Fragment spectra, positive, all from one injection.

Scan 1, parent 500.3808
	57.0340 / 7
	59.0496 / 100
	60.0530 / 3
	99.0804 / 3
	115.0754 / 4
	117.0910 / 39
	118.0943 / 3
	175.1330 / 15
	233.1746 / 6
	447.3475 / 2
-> [M+NH4]+ of C24H50O9, probably PPG (8), CC(O)COC(C)COC(C)COC(C)COC(C)COC(C)COC(C)COC(C)CO. Confidence 0.72. Eluted at 3.1 min.
Annotated peaks: 57.0340 = C3H5O+; 59.0496 = C3H7O+; 117.0910 = C6H13O2+; 175.1330 = C9H19O3+; 233.1746 = C12H25O4+
Possible structures for C24H50O9 [M+NH4]+ (probability): PPG (8), CC(O)COC(C)COC(C)COC(C)COC(C)COC(C)COC(C)COC(C)CO: 72%; CC(O)COC(C)COC(C)COC(C)COCC(C)OCC(C)OCC(C)OCC(C)O: 6%; something else: 22%

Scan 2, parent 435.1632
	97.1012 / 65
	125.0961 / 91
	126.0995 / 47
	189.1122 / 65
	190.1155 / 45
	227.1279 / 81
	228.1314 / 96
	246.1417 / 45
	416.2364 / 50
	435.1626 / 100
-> C20H28NaO9+; most likely C20H28O9 as [M+Na]+. No structure assigned. Another ion of the same compound would help confirm this. Confidence 0.71. Eluted at 3.1 min.
Annotated peaks: 97.1012 = C7H13+; 125.0961 = C8H13O+; 189.1122 = C9H17O4+; 227.1279 = C12H19O4+; 246.1417 = C19H18+•; 435.1626 = C20H28NaO9+ (precursor)

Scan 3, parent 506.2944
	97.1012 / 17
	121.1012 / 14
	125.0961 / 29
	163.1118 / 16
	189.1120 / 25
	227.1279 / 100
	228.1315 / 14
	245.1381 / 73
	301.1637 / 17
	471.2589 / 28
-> Tentative composition C24H44NO10+. Confidence 0.88. Eluted at 3.1 min.
Annotated peaks: 97.1012 = C7H13+; 121.1012 = C9H13+; 125.0961 = C8H13O+; 163.1118 = C11H15O+; 189.1120 = C9H17O4+; 227.1279 = C12H19O4+; 245.1381 = C12H21O5+; 301.1637 = C15H25O6+; 471.2589 = C24H39O9+ (H2O + NH3 lost)

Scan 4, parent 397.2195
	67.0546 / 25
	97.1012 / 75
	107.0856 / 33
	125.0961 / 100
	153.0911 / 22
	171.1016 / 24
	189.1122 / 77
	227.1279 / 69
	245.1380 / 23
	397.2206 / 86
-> Tentative formulas, best first: C21H33O7+ (score 0.23, explains 100%). Small ions: 107.0856 C8H11+, 97.1012 C7H13+, 67.0546 C5H7+. Eluted at 3.1 min.

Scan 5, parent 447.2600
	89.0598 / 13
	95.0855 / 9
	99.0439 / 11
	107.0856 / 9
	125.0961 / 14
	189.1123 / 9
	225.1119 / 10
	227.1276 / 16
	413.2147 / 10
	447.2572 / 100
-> Tentative composition C22H39O9+. Another ion of the same compound would help confirm this. Confidence 0.84. Eluted at 3.0 min.
Annotated peaks: 89.0598 = C4H9O2+; 95.0855 = C7H11+; 99.0439 = C5H7O2+; 107.0856 = C8H11+; 125.0961 = C8H13O+; 189.1123 = C9H17O4+; 225.1119 = C12H17O4+; 227.1276 = C12H19O4+; 413.2147 = C21H33O8+ (CH6O lost); 447.2572 = C22H39O9+ (precursor)

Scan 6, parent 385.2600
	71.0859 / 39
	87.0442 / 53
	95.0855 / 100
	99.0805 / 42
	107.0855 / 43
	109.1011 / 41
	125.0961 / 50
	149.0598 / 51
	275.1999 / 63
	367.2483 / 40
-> Tentative composition C21H37O6+. Confidence 0.56. Eluted at 3.0 min.
Annotated peaks: 71.0859 = C5H11+; 87.0442 = C4H7O2+; 95.0855 = C7H11+; 99.0805 = C6H11O+; 107.0855 = C8H11+; 109.1011 = C8H13+; 125.0961 = C8H13O+; 149.0598 = C9H9O2+; 275.1999 = C18H27O2+ (C3H10O4 lost); 367.2483 = C21H35O5+ (H2O lost)

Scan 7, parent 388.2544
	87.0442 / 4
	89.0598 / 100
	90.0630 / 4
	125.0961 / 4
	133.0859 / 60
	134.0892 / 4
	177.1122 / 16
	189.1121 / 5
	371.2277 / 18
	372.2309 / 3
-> [M+NH4]+ of C16H34O9, probably Octaethylene glycol, OCCOCCOCCOCCOCCOCCOCCOCCO. Confidence 0.89. Eluted at 3.1 min.
Annotated peaks: 87.0442 = C4H7O2+; 89.0598 = C4H9O2+ (piece *CCOCCO); 177.1122 = C8H17O4+ (piece *CCOCCOCCOCCO); 189.1121 = C9H17O4+ (C7H21NO5 lost); 371.2277 = C16H35O9+ (NH3 lost)
Possible structures for C16H34O9 [M+NH4]+ (probability): Octaethylene glycol, OCCOCCOCCOCCOCCOCCOCCOCCO: 89%; something else: 11%

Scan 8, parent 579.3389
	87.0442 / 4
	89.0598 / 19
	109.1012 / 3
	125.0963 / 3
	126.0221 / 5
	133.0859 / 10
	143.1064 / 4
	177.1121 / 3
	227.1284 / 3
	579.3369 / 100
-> Small ions: 109.1012 C8H13+, 89.0598 C4H9O2+, 87.0442 C4H7O2+. Often a marker: 89.0598 (polyethylene glycol unit); isomers are possible. Eluted at 3.1 min.

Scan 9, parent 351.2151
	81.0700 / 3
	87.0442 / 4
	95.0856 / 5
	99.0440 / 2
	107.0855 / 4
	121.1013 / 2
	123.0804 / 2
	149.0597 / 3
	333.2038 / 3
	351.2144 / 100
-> Tentative composition C18H32NaO5+. Confidence 0.56. Eluted at 3.1 min.
Annotated peaks: 81.0700 = C6H9+; 87.0442 = C4H7O2+; 95.0856 = C7H11+; 99.0440 = C5H7O2+; 107.0855 = C8H11+; 121.1013 = C9H13+; 123.0804 = C8H11O+; 149.0597 = C9H9O2+; 333.2038 = C18H30NaO4+ (H2O lost); 351.2144 = C18H32NaO5+ (precursor)

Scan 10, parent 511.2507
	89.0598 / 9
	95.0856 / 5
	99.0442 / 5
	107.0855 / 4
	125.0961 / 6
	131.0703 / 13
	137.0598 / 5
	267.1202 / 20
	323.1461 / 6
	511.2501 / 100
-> Tentative composition C24H40NaO10+. Another ion of the same compound would help confirm this. Confidence 0.85. Eluted at 3.1 min.
Annotated peaks: 89.0598 = C4H9O2+; 95.0856 = C7H11+; 99.0442 = C5H7O2+; 107.0855 = C8H11+; 125.0961 = C8H13O+; 131.0703 = C6H11O3+; 137.0598 = C8H9O2+; 267.1202 = C12H20NaO5+; 323.1461 = C15H24NaO6+ (C9H16O4 lost); 511.2501 = C24H40NaO10+ (precursor)

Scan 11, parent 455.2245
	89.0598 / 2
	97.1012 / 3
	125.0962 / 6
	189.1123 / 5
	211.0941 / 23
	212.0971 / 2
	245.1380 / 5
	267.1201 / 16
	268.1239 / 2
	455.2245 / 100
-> Tentative composition C21H36NaO9+. Eluted at 3.1 min.
Annotated peaks: 89.0598 = C4H9O2+; 97.1012 = C7H13+; 125.0962 = C8H13O+; 189.1123 = C9H17O4+; 211.0941 = C9H16NaO4+; 245.1380 = C12H21O5+; 267.1201 = C12H20NaO5+ (C9H16O4 lost); 455.2245 = C21H36NaO9+ (precursor)

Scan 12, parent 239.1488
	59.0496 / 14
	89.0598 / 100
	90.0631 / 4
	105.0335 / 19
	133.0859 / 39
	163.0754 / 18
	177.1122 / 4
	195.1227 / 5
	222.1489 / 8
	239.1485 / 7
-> Likely pentaethylene glycol, OCCOCCOCCOCCOCCO or a close isomer (C10H22O6, [M+H]+). Confidence 0.73. Eluted at 3.1 min.
Annotated peaks: 59.0496 = C3H7O+ (C7H16O5 lost); 89.0598 = C4H9O2+ (C6H14O4 lost); 105.0335 = C7H5O+ (C3H18O5 lost); 195.1227 = C8H19O5+ (C2H4O lost); 239.1485 = C10H23O6+ (precursor)
Possible structures for C10H22O6 [M+H]+ (probability): pentaethylene glycol, OCCOCCOCCOCCOCCO: 45%; something else: 55%

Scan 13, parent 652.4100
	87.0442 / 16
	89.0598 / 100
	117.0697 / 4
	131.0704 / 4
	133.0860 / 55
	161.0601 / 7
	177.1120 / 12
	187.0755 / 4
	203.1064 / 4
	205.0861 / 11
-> [M+NH4]+ of C28H58O15, probably HO-PEG14-OH, OCCOCCOCCOCCOCCOCCOCCOCCOCCOCCOCCOCCOCCOCCO. Confidence 0.82. Eluted at 3.0 min.
Annotated peaks: 87.0442 = C4H7O2+; 89.0598 = C4H9O2+ (piece *CCOCCO); 131.0704 = C6H11O3+; 161.0601 = C10H9O2+; 177.1120 = C8H17O4+ (piece *CCOCCOCCOCCO); 187.0755 = C12H11O2+; 205.0861 = C12H13O3+
Possible structures for C28H58O15 [M+NH4]+ (probability): HO-PEG14-OH, OCCOCCOCCOCCOCCOCCOCCOCCOCCOCCOCCOCCOCCOCCO: 82%; something else: 18%

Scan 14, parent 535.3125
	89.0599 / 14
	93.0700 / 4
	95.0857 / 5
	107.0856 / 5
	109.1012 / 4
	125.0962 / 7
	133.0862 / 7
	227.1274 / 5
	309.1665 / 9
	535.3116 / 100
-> Small ions: 109.1012 C8H13+, 107.0856 C8H11+, 95.0857 C7H11+, 93.0700 C7H9+, 89.0599 C4H9O2+. Often a marker: 89.0599 (polyethylene glycol unit); isomers are possible. Eluted at 3.1 min.

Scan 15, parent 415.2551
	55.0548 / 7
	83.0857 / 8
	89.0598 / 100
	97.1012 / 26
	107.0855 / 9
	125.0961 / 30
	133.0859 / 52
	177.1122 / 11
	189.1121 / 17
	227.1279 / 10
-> Tentatively Nonaethylene glycol, OCCOCCOCCOCCOCCOCCOCCOCCOCCO or a related isomer (C18H38O10, [M+H]+). Confidence 0.69. Eluted at 3.0 min.
Annotated peaks: 55.0548 = C4H7+; 83.0857 = C6H11+; 89.0598 = C4H9O2+; 97.1012 = C7H13+; 107.0855 = C8H11+; 125.0961 = C8H13O+; 177.1122 = C8H17O4+; 189.1121 = C9H17O4+; 227.1279 = C12H19O4+ (C6H20O6 lost)
Possible structures for C18H38O10 [M+H]+ (probability): Nonaethylene glycol, OCCOCCOCCOCCOCCOCCOCCOCCOCCO: 39%; something else: 61%

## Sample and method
Organism: Homo sapiens
Instrument: Q Exactive
Study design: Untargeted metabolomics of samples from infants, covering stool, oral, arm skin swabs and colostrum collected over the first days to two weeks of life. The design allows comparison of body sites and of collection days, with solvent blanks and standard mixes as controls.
Sample metadata: method: C18 reverse phase, positive ESI, Q Exactive; extract: ethanol-water (9:1); time: day 7; material: feces
